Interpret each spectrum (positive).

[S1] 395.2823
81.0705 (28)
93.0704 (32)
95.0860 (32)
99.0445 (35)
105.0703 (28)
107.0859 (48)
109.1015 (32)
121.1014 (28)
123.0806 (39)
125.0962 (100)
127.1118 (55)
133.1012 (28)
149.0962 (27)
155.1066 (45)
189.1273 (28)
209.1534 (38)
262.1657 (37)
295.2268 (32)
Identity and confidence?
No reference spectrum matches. Ranked ion formulas (unconfirmed): C20H43O5S+ (95% of fragment height). If right, neutral C20H42O5S, [M+H]+. Under C20H43O5S+: fragment formulas: 295.2268 C18H31O3+, 209.1534 C13H21O2+, 189.1273 C13H17O+, 155.1066 C9H15O2+, 133.1012 C10H13+, 127.1118 C8H15O+, 109.1015 C8H13+, 107.0859 C8H11+, 105.0703 C8H9+, 99.0445 C5H7O2+, 95.0860 C7H11+, 93.0704 C7H9+, 81.0705 C6H9+. Eluted at 4.2 min.

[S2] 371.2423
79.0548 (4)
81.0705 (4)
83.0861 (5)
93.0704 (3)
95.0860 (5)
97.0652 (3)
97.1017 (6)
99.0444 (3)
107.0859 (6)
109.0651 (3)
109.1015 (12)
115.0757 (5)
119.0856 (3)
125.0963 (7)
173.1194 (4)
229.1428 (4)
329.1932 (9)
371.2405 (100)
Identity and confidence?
Ion formula probably C18H36NaO6+. This scan alone may not settle the call. Estimated probability 0.84. Eluted at 4.2 min.
Peak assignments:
  79.0548 = C6H7+
  81.0705 = C6H9+
  83.0861 = C6H11+
  93.0704 = C7H9+
  95.0860 = C7H11+
  97.0652 = C6H9O+
  97.1017 = C7H13+
  99.0444 = C5H7O2+
  107.0859 = C8H11+
  109.0651 = C7H9O+
  109.1015 = C8H13+
  115.0757 = C6H11O2+
  119.0856 = C9H11+
  229.1428 = C12H21O4+
  329.1932 = C15H30NaO6+
  371.2405 = C18H36NaO6+ precursor

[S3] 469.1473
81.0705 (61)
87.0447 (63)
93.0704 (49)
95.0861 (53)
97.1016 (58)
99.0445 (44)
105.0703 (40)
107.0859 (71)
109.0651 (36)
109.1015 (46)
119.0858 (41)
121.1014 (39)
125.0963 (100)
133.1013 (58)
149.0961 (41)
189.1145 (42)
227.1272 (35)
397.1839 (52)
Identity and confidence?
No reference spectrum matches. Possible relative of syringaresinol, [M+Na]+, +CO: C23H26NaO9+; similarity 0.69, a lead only. Ranked ion formulas (unconfirmed): C23H26NaO9+ (90% of fragment height); C25H25O9+ (90% of fragment height). Small ions: 133.1013 C10H13+, 119.0858 C9H11+, 109.1015 C8H13+, 109.0651 C7H9O+, 107.0859 C8H11+, 105.0703 C8H9+, 99.0445 C5H7O2+, 97.1016 C7H13+, 95.0861 C7H11+, 93.0704 C7H9+, 87.0447 C4H7O2+, 81.0705 C6H9+. Eluted at 4.3 min.

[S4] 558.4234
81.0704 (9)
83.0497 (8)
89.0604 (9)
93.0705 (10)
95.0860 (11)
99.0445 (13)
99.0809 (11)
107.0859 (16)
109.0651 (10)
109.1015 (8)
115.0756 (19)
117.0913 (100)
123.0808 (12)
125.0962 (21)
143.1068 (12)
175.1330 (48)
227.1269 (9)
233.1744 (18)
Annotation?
[M+NH4]+ of C27H56O10, probably PPG (9), CC(O)COC(C)COC(C)COC(C)COC(C)COC(C)COC(C)COC(C)COC(C)CO. Estimated probability 0.81. Eluted at 4.3 min.
Peak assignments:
  81.0704 = C6H9+
  83.0497 = C5H7O+
  89.0604 = C4H9O2+ from *COC(C)CO
  93.0705 = C7H9+
  95.0860 = C7H11+
  99.0445 = C5H7O2+
  99.0809 = C6H11O+
  107.0859 = C8H11+
  109.0651 = C7H9O+
  109.1015 = C8H13+
  115.0756 = C6H11O2+
  117.0913 = C6H13O2+
  143.1068 = C8H15O2+
  175.1330 = C9H19O3+
  233.1744 = C12H25O4+
Candidates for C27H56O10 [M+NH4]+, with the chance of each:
  PPG (9), CC(O)COC(C)COC(C)COC(C)COC(C)COC(C)COC(C)COC(C)COC(C)CO 81%
  something else 19%

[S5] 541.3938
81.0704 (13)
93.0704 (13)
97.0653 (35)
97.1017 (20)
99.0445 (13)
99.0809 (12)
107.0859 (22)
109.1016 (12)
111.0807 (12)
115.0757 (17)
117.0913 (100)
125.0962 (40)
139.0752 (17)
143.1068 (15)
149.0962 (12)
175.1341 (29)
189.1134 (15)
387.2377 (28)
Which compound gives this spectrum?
Tentatively PPG (9), CC(O)COC(C)COC(C)COC(C)COC(C)COC(C)COC(C)COC(C)COC(C)CO (C27H56O10, [M+H]+). This scan alone may not settle the call. Estimated probability 0.61. Eluted at 4.2 min.
Peak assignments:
  81.0704 = C6H9+
  93.0704 = C7H9+
  97.0653 = C6H9O+
  97.1017 = C7H13+
  99.0445 = C5H7O2+
  99.0809 = C6H11O+
  107.0859 = C8H11+
  109.1016 = C8H13+
  111.0807 = C7H11O+
  115.0757 = C6H11O2+
  117.0913 = C6H13O2+
  139.0752 = C8H11O2+
  143.1068 = C8H15O2+
Candidates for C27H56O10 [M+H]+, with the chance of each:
  PPG (9), CC(O)COC(C)COC(C)COC(C)COC(C)COC(C)COC(C)COC(C)COC(C)CO 61%
  something else 39%

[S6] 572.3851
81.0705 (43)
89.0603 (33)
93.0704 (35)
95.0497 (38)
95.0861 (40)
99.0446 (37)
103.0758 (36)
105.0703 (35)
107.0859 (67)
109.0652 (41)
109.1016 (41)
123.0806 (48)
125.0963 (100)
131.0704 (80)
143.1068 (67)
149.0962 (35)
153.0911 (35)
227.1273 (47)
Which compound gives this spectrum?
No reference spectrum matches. No confident formula. Small ions: 143.1068 C8H15O2+, 131.0704 C6H11O3+, 109.1016 C8H13+, 109.0652 C7H9O+, 107.0859 C8H11+, 105.0703 C8H9+, 103.0758 C5H11O2+, 99.0446 C5H7O2+, 95.0861 C7H11+, 95.0497 C6H7O+, 93.0704 C7H9+, 89.0603 C4H9O2+, 81.0705 C6H9+. Commonly read as 89.0603 (polyethylene glycol unit), though other structures fit. Eluted at 4.3 min.

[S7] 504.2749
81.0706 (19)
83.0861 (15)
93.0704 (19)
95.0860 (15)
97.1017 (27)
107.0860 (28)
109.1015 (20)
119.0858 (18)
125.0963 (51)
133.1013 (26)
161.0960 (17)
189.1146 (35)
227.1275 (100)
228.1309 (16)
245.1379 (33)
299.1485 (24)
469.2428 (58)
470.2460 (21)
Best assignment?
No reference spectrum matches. No confident formula. Small ions: 133.1013 C10H13+, 119.0858 C9H11+, 109.1015 C8H13+, 107.0860 C8H11+, 97.1017 C7H13+, 95.0860 C7H11+, 93.0704 C7H9+, 83.0861 C6H11+, 81.0706 C6H9+. Eluted at 4.3 min.

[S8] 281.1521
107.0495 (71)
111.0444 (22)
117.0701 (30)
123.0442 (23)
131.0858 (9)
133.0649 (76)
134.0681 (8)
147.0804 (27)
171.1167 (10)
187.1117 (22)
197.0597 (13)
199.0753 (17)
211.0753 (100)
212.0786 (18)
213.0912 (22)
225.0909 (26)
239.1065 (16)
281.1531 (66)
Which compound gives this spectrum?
Ion C19H21O2+, likely [M+H]+ of C19H20O2; structure open. Estimated probability 0.84. Eluted at 4.3 min.
Peak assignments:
  107.0495 = C7H7O+
  111.0444 = C6H7O2+
  117.0701 = C9H9+
  123.0442 = C7H7O2+
  131.0858 = C10H11+
  133.0649 = C9H9O+
  147.0804 = C10H11O+
  171.1167 = C13H15+
  187.1117 = C13H15O+
  197.0597 = C13H9O2+
  199.0753 = C13H11O2+
  211.0753 = C14H11O2+
  213.0912 = C14H13O2+
  225.0909 = C15H13O2+
  239.1065 = C16H15O2+
  281.1531 = C19H21O2+ precursor
Candidates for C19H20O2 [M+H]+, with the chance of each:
  Oc1ccc2cc1Oc1ccc(cc1)CCCC=CCC2 46%
  something else 54%

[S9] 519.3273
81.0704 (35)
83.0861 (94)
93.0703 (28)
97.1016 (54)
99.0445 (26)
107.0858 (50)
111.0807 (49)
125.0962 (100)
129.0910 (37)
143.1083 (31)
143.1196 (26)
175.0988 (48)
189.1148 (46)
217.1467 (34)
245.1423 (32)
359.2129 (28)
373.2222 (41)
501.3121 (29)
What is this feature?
Ion formula probably C25H47N2O9+. This ion alone may not settle the call. Estimated probability 0.54. Eluted at 4.3 min.
Peak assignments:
  81.0704 = C6H9+
  83.0861 = C6H11+
  93.0703 = C7H9+
  97.1016 = C7H13+
  99.0445 = C5H7O2+
  107.0858 = C8H11+
  111.0807 = C7H11O+
  129.0910 = C7H13O2+
  175.0988 = C11H13NO+•
  189.1148 = C12H15NO+•
  217.1467 = C14H19NO+•
  245.1423 = C15H19NO2+•
  373.2222 = C19H33O7+

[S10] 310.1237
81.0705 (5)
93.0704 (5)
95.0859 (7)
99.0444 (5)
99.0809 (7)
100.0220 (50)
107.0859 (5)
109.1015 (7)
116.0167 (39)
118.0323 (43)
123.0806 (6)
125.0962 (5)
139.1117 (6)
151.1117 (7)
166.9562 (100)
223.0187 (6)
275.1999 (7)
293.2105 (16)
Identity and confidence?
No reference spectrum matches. No confident formula. Small ions: 151.1117 C10H15O+, 139.1117 C9H15O+, 109.1015 C8H13+, 107.0859 C8H11+, 99.0809 C6H11O+, 99.0444 C5H7O2+, 95.0859 C7H11+, 93.0704 C7H9+, 81.0705 C6H9+. Eluted at 4.2 min.

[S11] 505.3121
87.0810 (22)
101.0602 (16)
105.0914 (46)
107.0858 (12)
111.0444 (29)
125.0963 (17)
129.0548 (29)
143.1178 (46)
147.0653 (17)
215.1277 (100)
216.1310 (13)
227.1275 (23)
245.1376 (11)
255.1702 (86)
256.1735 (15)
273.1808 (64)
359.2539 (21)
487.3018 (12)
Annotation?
Ion C24H45N2O9+, likely [M+H]+ of C24H44N2O9; structure open. Estimated probability 0.82. Eluted at 4.2 min.
Peak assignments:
  87.0810 = C5H11O+
  101.0602 = C5H9O2+
  105.0914 = C5H13O2+
  107.0858 = C8H11+
  111.0444 = C6H7O2+
  129.0548 = C6H9O3+
  143.1178 = C7H15N2O+
  147.0653 = C6H11O4+
  215.1277 = C11H19O4+
  227.1275 = C12H19O4+
  245.1376 = C12H21O5+
  255.1702 = C13H23N2O3+
  273.1808 = C13H25N2O4+
  359.2539 = C18H35N2O5+
  487.3018 = C24H43N2O8+

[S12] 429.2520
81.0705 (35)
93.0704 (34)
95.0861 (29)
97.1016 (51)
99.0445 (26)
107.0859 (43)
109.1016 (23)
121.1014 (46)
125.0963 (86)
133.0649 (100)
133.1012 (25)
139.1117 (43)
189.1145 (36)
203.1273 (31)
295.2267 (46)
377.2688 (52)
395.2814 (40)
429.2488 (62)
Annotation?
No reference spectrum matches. No confident formula. Small ions: 139.1117 C9H15O+, 133.1012 C10H13+, 109.1016 C8H13+, 107.0859 C8H11+, 99.0445 C5H7O2+, 97.1016 C7H13+, 95.0861 C7H11+, 93.0704 C7H9+, 81.0705 C6H9+. Eluted at 4.2 min.

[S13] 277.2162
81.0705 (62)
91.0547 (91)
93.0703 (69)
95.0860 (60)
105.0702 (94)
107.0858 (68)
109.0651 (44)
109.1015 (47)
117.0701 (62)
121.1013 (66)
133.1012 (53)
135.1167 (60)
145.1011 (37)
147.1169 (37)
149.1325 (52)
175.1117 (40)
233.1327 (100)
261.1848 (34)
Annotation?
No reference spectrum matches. No confident formula. Small ions: 149.1325 C11H17+, 147.1169 C11H15+, 145.1011 C11H13+, 135.1167 C10H15+, 133.1012 C10H13+, 117.0701 C9H9+, 109.1015 C8H13+, 109.0651 C7H9O+, 107.0858 C8H11+, 105.0702 C8H9+, 95.0860 C7H11+, 93.0703 C7H9+, 91.0547 C7H7+, 81.0705 C6H9+. Commonly read as 91.0547 (benzyl or tropylium), though other structures fit. Eluted at 4.1 min.

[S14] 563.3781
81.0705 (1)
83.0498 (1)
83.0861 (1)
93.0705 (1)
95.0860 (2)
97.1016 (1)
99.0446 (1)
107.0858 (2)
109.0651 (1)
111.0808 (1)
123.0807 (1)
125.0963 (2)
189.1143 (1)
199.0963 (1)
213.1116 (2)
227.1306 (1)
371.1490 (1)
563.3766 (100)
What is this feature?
Tentatively PPG (9), CC(O)COC(C)COC(C)COC(C)COC(C)COC(C)COC(C)COC(C)COC(C)CO or a related isomer (C27H56O10, [M+Na]+). This ion alone may not settle the call. Estimated probability 0.53. Eluted at 4.2 min.
Peak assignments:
  81.0705 = C6H9+
  83.0498 = C5H7O+
  83.0861 = C6H11+
  93.0705 = C7H9+
  95.0860 = C7H11+
  97.1016 = C7H13+
  99.0446 = C5H7O2+
  107.0858 = C8H11+
  109.0651 = C7H9O+
  111.0808 = C7H11O+
  199.0963 = C10H15O4+
  213.1116 = C11H17O4+
  563.3766 = C27H56NaO10+ precursor

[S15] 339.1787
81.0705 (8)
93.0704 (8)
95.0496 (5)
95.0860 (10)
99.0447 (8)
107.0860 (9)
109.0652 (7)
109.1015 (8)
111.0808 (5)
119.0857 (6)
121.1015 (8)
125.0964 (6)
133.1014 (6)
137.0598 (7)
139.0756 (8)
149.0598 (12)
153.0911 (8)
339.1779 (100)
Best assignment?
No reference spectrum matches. Ranked ion formulas (unconfirmed): C18H27O6+ (100% of fragment height). Small ions: 133.1014 C10H13+, 119.0857 C9H11+, 111.0808 C7H11O+, 109.1015 C8H13+, 109.0652 C7H9O+, 107.0860 C8H11+, 99.0447 C5H7O2+, 95.0860 C7H11+, 95.0496 C6H7O+, 93.0704 C7H9+, 81.0705 C6H9+. Eluted at 4.3 min.

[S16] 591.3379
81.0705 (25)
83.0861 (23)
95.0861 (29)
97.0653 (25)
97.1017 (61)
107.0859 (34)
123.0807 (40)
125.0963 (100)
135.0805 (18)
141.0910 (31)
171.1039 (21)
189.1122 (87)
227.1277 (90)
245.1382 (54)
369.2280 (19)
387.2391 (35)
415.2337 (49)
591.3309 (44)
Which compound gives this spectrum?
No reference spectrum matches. Ranked ion formulas (unconfirmed): C29H51O12+ (96% of fragment height). If right, neutral C29H50O12, [M+H]+. Under C29H51O12+: main product ions: 415.2337 C21H35O8+, 387.2391 C20H35O7+, 369.2280 C20H33O6+, 245.1382 C12H21O5+, 227.1277 C12H19O4+, 189.1122 C9H17O4+, 141.0910 C8H13O2+, 107.0859 C8H11+, 97.1017 C7H13+, 97.0653 C6H9O+, 95.0861 C7H11+, 83.0861 C6H11+, 81.0705 C6H9+. Eluted at 4.2 min.

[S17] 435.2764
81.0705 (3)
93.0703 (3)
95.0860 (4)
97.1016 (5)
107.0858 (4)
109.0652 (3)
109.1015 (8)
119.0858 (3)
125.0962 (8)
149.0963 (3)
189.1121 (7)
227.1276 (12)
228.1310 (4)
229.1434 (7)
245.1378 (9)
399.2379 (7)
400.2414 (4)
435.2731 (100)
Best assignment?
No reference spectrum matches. Ranked ion formulas (unconfirmed): C22H43O6S+ (77% of fragment height). Small ions: 119.0858 C9H11+, 109.1015 C8H13+, 109.0652 C7H9O+, 107.0858 C8H11+, 97.1016 C7H13+, 95.0860 C7H11+, 93.0703 C7H9+, 81.0705 C6H9+. Eluted at 4.3 min.

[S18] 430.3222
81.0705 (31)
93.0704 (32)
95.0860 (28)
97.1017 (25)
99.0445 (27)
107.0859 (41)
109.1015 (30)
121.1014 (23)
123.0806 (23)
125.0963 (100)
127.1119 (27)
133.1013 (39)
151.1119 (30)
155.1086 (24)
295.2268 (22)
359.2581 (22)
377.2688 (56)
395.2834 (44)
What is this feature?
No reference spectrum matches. No confident formula. Small ions: 151.1119 C10H15O+, 133.1013 C10H13+, 127.1119 C8H15O+, 109.1015 C8H13+, 107.0859 C8H11+, 99.0445 C5H7O2+, 97.1017 C7H13+, 95.0860 C7H11+, 93.0704 C7H9+, 81.0705 C6H9+. Eluted at 4.3 min.

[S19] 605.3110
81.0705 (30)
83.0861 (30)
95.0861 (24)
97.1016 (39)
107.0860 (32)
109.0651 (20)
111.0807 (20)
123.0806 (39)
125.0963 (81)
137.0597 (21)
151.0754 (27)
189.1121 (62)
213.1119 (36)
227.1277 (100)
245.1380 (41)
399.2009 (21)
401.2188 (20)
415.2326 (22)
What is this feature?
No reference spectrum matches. Ranked ion formulas (unconfirmed): C36H45O8+ (92% of fragment height). If right, neutral C36H44O8, [M+H]+. Under C36H45O8+: fragment formulas: 415.2326 C21H35O8+, 401.2188 C20H33O8+, 399.2009 C20H31O8+, 245.1380 C12H21O5+, 227.1277 C12H19O4+, 213.1119 C11H17O4+, 189.1121 C9H17O4+, 151.0754 C9H11O2+, 137.0597 C8H9O2+, 111.0807 C7H11O+, 109.0651 C7H9O+, 107.0860 C8H11+, 97.1016 C7H13+, 95.0861 C7H11+, 83.0861 C6H11+, 81.0705 C6H9+. Eluted at 4.3 min.

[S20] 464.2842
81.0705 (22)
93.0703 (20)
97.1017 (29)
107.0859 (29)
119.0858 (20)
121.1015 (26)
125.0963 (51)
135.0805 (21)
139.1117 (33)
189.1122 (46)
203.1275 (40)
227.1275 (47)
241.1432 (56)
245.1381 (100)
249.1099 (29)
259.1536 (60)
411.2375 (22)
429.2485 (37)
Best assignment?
Ion formula probably C22H42NO9+. Eluted at 4.2 min.
Peak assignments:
  81.0705 = C6H9+
  93.0703 = C7H9+
  97.1017 = C7H13+
  107.0859 = C8H11+
  119.0858 = C9H11+
  139.1117 = C9H15O+
  189.1122 = C9H17O4+
  203.1275 = C10H19O4+
  227.1275 = C12H19O4+
  241.1432 = C13H21O4+
  245.1381 = C12H21O5+
  259.1536 = C13H23O5+
  411.2375 = C22H35O7+
  429.2485 = C22H37O8+

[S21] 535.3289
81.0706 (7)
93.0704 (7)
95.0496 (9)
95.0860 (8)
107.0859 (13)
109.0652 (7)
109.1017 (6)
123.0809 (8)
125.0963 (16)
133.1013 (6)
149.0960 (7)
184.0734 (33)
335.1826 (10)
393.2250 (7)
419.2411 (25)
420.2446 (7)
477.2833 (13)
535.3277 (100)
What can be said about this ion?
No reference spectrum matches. No confident formula. Small ions: 133.1013 C10H13+, 109.1017 C8H13+, 109.0652 C7H9O+, 107.0859 C8H11+, 95.0860 C7H11+, 95.0496 C6H7O+, 93.0704 C7H9+, 81.0706 C6H9+. Eluted at 4.2 min.

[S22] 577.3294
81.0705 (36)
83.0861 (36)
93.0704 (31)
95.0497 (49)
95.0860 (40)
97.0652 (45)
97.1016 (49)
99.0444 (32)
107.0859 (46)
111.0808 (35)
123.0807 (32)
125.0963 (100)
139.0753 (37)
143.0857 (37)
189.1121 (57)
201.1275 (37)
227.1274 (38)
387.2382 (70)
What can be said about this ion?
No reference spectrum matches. Ranked ion formulas (unconfirmed): C32H50O7P+ (96% of fragment height). Small ions: 143.0857 C11H11+, 111.0808 C7H11O+, 107.0859 C8H11+, 99.0444 C5H7O2+, 97.1016 C7H13+, 97.0652 C6H9O+, 95.0860 C7H11+, 95.0497 C6H7O+, 93.0704 C7H9+, 83.0861 C6H11+, 81.0705 C6H9+. Eluted at 4.2 min.

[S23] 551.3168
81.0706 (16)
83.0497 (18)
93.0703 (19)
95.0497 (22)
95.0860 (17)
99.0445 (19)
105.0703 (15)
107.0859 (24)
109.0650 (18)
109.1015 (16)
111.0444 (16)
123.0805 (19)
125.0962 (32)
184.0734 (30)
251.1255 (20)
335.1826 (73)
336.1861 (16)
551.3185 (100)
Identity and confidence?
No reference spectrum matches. No confident formula. Small ions: 111.0444 C6H7O2+, 109.1015 C8H13+, 109.0650 C7H9O+, 107.0859 C8H11+, 105.0703 C8H9+, 99.0445 C5H7O2+, 95.0860 C7H11+, 95.0497 C6H7O+, 93.0703 C7H9+, 83.0497 C5H7O+, 81.0706 C6H9+. Eluted at 4.2 min.

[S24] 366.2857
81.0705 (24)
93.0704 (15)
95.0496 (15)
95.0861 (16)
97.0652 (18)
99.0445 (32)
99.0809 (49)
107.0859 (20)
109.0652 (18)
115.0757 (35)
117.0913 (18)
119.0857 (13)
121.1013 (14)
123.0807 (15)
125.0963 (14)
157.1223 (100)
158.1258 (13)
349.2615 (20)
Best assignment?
Ion C18H40NO6+, likely [M+NH4]+ of C18H36O6; structure open. Estimated probability 0.88. Eluted at 4.2 min.
Peak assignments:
  81.0705 = C6H9+
  93.0704 = C7H9+
  95.0496 = C6H7O+
  95.0861 = C7H11+
  97.0652 = C6H9O+
  99.0445 = C5H7O2+
  99.0809 = C6H11O+
  107.0859 = C8H11+
  109.0652 = C7H9O+
  115.0757 = C6H11O2+
  117.0913 = C6H13O2+
  119.0857 = C9H11+
  157.1223 = C9H17O2+
Candidates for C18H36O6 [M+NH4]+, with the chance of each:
  CC1COC(C)COC(C)COC(C)COC(C)COC(C)CO1 7%
  1,5,9,13,17,21-hexaoxacyclotetracosane, C1COCCCOCCCOCCCOCCCOCCCOC1 4%
  C=CCOCC(C)OCC(C)OCC(C)OCC(C)OCC(C)O 4%
  something else 85%

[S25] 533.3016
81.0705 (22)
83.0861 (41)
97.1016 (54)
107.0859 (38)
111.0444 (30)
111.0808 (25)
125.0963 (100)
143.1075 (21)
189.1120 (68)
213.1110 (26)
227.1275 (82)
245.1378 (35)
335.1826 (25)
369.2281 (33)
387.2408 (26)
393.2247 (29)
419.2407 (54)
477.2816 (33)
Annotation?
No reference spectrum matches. No confident formula. Small ions: 111.0808 C7H11O+, 111.0444 C6H7O2+, 107.0859 C8H11+, 97.1016 C7H13+, 83.0861 C6H11+, 81.0705 C6H9+. Eluted at 4.3 min.

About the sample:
Source given for the study: environmental samples
Acquired on: Q Exactive
Study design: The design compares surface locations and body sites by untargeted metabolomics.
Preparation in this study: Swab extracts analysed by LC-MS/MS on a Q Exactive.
Material: car surface swab
Study: MS Human habitat Group 3
